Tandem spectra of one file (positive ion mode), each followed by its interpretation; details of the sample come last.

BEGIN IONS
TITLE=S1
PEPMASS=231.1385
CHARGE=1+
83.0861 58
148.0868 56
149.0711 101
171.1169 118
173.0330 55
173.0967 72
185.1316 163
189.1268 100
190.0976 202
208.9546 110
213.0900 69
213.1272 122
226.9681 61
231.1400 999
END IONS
Small ions: 171.1169 C13H15+, 83.0861 C6H11+. Retention time: 545 s.

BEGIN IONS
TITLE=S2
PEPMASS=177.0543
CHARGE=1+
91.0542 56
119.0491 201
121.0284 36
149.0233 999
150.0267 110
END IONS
Small ions: 91.0542 C7H7+. Retention time: 546 s.

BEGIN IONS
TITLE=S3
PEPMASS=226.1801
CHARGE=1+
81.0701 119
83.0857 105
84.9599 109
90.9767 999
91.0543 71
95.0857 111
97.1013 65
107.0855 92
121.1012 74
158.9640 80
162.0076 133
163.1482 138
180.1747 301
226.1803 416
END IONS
Small ions: 163.1482 C12H19+, 121.1012 C9H13+, 107.0855 C8H11+, 97.1013 C7H13+, 95.0857 C7H11+, 83.0857 C6H11+, 81.0701 C6H9+. Retention time: 547 s.

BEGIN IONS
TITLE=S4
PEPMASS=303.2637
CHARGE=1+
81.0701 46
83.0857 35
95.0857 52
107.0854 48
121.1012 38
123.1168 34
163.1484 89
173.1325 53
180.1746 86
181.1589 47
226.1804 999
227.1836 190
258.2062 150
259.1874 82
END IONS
Small ions: 95.0857 C7H11+. Retention time: 547 s.

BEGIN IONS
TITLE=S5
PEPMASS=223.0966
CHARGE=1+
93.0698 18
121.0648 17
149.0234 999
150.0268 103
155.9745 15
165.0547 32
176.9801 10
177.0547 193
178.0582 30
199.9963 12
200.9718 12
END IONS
No annotation. Retention time: 548 s.

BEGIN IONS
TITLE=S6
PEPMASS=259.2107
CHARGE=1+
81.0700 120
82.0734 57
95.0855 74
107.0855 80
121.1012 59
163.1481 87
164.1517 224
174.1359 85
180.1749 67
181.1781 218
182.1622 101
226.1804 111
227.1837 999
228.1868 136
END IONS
No confident match or formula. Retention time: 549 s.

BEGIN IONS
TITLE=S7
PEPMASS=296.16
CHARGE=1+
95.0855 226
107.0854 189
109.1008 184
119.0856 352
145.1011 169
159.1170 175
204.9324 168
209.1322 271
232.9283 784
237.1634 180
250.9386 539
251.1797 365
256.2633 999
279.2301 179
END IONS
Likely inorganic or metal-containing ion. A better scan would help confirm this. Confidence 0.78. Retention time: 549 s.

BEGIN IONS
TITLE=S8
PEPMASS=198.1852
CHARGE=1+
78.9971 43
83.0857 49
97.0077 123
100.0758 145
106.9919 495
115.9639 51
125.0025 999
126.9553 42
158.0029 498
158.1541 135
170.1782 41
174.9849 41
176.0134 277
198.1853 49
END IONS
Small ions: 158.1541 C9H20NO+, 100.0758 C5H10NO+. Retention time: 549 s.

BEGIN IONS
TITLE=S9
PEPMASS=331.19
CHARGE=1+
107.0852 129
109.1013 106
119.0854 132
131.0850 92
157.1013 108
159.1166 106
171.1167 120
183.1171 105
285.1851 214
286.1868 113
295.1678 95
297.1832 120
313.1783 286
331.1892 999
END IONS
Small ions: 171.1167 C13H15+, 159.1166 C12H15+, 157.1013 C12H13+, 131.0850 C10H11+, 119.0854 C9H11+, 109.1013 C8H13+, 107.0852 C8H11+. Retention time: 549 s.

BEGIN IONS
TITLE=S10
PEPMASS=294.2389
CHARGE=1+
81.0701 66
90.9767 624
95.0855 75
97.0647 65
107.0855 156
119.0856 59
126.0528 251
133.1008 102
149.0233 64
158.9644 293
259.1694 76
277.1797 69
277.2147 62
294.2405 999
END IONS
Small ions: 81.0701 C6H9+. Retention time: 552 s.

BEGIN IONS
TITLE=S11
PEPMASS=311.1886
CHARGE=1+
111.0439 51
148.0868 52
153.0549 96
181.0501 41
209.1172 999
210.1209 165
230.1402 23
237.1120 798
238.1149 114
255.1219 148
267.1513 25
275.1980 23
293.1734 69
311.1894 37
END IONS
Small ions: 148.0868 C8H10N3+. Retention time: 552 s.

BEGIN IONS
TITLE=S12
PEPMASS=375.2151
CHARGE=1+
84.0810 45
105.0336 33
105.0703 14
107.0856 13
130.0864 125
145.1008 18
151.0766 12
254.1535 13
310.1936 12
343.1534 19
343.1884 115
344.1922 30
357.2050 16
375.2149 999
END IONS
Small ions: 145.1008 C11H13+, 130.0864 C6H12NO2+, 107.0856 C8H11+, 105.0703 C8H9+, 84.0810 C5H10N+. Commonly read as 84.0810 (lysine or pipecolate immonium), though other structures fit. Retention time: 553 s.

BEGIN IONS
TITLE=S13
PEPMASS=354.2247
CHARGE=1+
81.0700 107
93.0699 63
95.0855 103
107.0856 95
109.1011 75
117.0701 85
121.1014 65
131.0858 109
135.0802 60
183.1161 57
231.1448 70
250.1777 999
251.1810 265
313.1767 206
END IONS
Small ions: 131.0858 C10H11+, 121.1014 C9H13+, 117.0701 C9H9+, 109.1011 C8H13+, 107.0856 C8H11+, 95.0855 C7H11+, 93.0699 C7H9+, 81.0700 C6H9+. Retention time: 553 s.

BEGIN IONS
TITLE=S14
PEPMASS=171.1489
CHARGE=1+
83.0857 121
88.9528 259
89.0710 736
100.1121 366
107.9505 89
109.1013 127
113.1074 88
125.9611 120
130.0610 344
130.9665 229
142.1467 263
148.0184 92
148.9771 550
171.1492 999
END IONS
Small ions: 113.1074 C6H13N2+, 109.1013 C8H13+, 100.1121 C6H14N+, 89.0710 C3H9N2O+, 83.0857 C6H11+. Retention time: 554 s.

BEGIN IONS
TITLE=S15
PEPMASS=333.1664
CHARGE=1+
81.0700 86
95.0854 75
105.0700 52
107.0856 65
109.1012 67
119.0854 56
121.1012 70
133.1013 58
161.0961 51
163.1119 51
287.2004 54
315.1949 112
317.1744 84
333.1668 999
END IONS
Small ions: 163.1119 C11H15O+, 133.1013 C10H13+, 121.1012 C9H13+, 119.0854 C9H11+, 109.1012 C8H13+, 107.0856 C8H11+, 105.0700 C8H9+, 95.0854 C7H11+, 81.0700 C6H9+. Retention time: 555 s.

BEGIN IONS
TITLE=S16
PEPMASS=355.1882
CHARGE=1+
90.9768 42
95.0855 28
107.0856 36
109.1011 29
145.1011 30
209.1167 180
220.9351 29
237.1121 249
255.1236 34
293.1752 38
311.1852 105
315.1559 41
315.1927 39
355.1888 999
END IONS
Small ions: 145.1011 C11H13+, 109.1011 C8H13+, 107.0856 C8H11+, 95.0855 C7H11+. Retention time: 555 s.

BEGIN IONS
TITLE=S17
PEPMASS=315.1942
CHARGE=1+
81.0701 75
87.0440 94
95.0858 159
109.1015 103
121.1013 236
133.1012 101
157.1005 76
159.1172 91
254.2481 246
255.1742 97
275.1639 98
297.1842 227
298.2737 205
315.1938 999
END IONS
Small ions: 159.1172 C12H15+, 157.1005 C12H13+, 133.1012 C10H13+, 121.1013 C9H13+, 109.1015 C8H13+, 95.0858 C7H11+, 87.0440 C4H7O2+, 81.0701 C6H9+. Retention time: 557 s.

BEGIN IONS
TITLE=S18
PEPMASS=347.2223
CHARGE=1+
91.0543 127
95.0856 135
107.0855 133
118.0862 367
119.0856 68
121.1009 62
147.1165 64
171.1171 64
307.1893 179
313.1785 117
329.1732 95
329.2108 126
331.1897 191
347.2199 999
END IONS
Small ions: 171.1171 C13H15+, 147.1165 C11H15+, 121.1009 C9H13+, 119.0856 C9H11+, 118.0862 C5H12NO2+, 107.0855 C8H11+, 95.0856 C7H11+, 91.0543 C7H7+. Commonly read as 91.0543 (benzyl or tropylium), though other structures fit. Retention time: 558 s.

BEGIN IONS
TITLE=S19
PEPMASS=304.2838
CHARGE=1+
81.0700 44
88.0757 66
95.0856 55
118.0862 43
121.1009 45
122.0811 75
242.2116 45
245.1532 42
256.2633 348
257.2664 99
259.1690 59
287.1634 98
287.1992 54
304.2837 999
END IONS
Small ions: 122.0811 C4H12NO3+, 118.0862 C5H12NO2+, 95.0856 C7H11+, 88.0757 C4H10NO+, 81.0700 C6H9+. Retention time: 560 s.

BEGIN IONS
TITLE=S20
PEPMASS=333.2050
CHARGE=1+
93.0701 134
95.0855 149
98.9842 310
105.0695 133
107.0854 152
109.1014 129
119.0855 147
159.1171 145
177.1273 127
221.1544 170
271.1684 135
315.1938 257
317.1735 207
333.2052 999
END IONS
Small ions: 159.1171 C12H15+, 119.0855 C9H11+, 109.1014 C8H13+, 107.0854 C8H11+, 105.0695 C8H9+, 95.0855 C7H11+, 93.0701 C7H9+. Retention time: 561 s.

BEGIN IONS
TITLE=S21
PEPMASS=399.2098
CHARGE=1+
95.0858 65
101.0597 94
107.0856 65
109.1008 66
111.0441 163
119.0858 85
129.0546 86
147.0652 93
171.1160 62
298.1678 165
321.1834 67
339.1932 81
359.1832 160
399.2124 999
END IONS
Small ions: 171.1160 C13H15+, 129.0546 C6H9O3+, 119.0858 C9H11+, 111.0441 C6H7O2+, 109.1008 C8H13+, 107.0856 C8H11+, 101.0597 C5H9O2+, 95.0858 C7H11+. Retention time: 561 s.

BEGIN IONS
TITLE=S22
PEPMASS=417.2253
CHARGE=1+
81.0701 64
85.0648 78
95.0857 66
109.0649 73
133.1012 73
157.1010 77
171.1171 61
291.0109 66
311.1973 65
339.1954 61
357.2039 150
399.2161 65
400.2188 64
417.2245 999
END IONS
Small ions: 171.1171 C13H15+, 157.1010 C12H13+, 133.1012 C10H13+, 109.0649 C7H9O+, 95.0857 C7H11+, 85.0648 C5H9O+, 81.0701 C6H9+. Retention time: 561 s.

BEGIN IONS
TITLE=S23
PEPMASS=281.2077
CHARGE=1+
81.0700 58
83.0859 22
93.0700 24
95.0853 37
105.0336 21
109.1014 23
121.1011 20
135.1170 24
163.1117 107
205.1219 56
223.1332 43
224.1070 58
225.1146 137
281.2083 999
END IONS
Small ions: 83.0859 C6H11+, 81.0700 C6H9+. Retention time: 562 s.

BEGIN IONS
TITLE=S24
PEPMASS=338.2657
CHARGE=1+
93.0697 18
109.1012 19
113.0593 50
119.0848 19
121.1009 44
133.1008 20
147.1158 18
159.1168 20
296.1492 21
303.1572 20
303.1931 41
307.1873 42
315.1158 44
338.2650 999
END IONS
Small ions: 133.1008 C10H13+, 121.1009 C9H13+, 119.0848 C9H11+, 109.1012 C8H13+, 93.0697 C7H9+. Retention time: 563 s.

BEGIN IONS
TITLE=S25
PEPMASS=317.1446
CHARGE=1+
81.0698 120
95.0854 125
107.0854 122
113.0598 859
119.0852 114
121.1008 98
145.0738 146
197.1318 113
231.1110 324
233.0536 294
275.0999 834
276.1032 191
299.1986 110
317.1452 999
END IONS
Small ions: 113.0598 C6H9O2+, 107.0854 C8H11+, 95.0854 C7H11+, 81.0698 C6H9+. Retention time: 564 s.

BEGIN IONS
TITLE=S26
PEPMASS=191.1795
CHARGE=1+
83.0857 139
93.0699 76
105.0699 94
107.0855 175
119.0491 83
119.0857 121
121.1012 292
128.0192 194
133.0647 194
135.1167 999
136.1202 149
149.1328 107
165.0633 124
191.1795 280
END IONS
Small ions: 149.1328 C11H17+, 135.1167 C10H15+, 121.1012 C9H13+, 119.0857 C9H11+, 107.0855 C8H11+, 105.0699 C8H9+, 93.0699 C7H9+, 83.0857 C6H11+. Retention time: 564 s.

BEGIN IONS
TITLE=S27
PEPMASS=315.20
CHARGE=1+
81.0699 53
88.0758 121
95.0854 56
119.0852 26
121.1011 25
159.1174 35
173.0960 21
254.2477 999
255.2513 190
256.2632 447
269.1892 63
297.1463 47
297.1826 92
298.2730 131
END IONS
Small ions: 95.0854 C7H11+, 88.0758 C4H10NO+, 81.0699 C6H9+. Retention time: 565 s.

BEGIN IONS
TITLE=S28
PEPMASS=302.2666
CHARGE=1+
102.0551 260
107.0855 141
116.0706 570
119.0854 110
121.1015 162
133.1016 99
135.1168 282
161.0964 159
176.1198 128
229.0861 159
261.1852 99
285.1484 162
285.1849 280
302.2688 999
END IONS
Small ions: 102.0551 C4H8NO2+. Retention time: 565 s.

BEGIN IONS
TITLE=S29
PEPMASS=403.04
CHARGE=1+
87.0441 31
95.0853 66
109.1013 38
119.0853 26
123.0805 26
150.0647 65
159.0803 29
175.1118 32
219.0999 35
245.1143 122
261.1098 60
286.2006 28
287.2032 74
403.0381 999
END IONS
Small ions: 123.0805 C8H11O+, 119.0853 C9H11+, 109.1013 C8H13+, 95.0853 C7H11+, 87.0441 C4H7O2+. Retention time: 566 s.

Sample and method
Source given for the study: environmental samples
Acquired on: Q Exactive
Preparation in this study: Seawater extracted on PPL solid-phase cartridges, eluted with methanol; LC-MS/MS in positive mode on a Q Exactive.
Material: seawater dissolved organic matter
Extract: PPL solid-phase extraction
Method: positive mode
Data set: Marine DOM Hawaii K-Bay Survey
Tags: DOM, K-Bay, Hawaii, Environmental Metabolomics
